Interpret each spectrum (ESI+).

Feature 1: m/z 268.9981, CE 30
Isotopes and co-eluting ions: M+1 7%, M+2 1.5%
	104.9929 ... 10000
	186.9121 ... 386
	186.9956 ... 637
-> Likely salt cluster ion: C6H9O6Na4+. Estimated probability 0.97. Retention 0.4 min.

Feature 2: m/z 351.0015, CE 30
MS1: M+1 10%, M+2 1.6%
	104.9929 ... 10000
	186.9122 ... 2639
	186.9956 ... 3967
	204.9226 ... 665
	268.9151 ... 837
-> Likely salt cluster ion: C8H12O8Na5+. Estimated probability 0.97. Retention 0.4 min.

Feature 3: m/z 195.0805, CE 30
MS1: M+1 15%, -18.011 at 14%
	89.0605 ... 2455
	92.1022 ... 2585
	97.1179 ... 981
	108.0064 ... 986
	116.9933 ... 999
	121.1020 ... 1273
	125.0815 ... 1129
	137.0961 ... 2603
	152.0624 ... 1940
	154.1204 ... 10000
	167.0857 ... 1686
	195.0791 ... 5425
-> Precursor loses CO to 167.0857. Small ions: 121.1020 C9H13+, 89.0605 C4H9O2+. Possible markers: 89.0605 (polyethylene glycol unit). No confident formula. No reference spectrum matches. Retention 0.4 min.

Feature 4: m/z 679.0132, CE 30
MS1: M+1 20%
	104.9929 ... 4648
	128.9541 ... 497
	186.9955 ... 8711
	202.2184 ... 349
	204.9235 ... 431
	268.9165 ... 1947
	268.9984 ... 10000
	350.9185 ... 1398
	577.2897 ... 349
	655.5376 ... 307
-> Likely salt cluster ion: C16H24O16Na9+. Estimated probability 0.62. Retention 0.4 min.

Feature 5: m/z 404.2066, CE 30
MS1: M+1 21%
	70.9708 ... 2478
	91.0549 ... 10000 (C7H7+)
	92.1052 ... 2793
	147.0648 ... 3835
	303.8162 ... 2793
	334.2146 ... 3296 (C20H30O4+•)
-> Tentative composition C22H30NO6+. A better scan would help confirm this. Estimated probability 0.72. Retention 0.4 min.

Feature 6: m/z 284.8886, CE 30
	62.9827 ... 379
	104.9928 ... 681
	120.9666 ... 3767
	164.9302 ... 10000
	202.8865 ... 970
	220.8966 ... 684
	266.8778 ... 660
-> Reads as inorganic or metal-containing ion. Estimated probability 0.80. The spectrum may be mixed. Retention 0.4 min.

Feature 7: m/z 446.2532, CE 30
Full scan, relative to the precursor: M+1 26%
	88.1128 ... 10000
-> Small ions: 88.1128 C5H14N+. Formula candidates: C25H36NO6+, score 0.44. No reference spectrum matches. Retention 0.4 min.

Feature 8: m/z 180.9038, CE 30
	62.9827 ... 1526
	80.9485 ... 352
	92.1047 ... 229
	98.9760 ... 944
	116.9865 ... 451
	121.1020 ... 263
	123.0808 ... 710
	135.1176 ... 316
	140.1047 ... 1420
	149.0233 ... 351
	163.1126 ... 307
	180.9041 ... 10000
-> No confident formula. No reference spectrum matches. Retention 0.4 min.

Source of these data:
Species: Homo sapiens
MS platform: Thermo Q Exactive Orbitrap
Strain: A375
Method: positive ion mode, C18 reversed phase
Material: melanoma cells
Extract: methanol
Run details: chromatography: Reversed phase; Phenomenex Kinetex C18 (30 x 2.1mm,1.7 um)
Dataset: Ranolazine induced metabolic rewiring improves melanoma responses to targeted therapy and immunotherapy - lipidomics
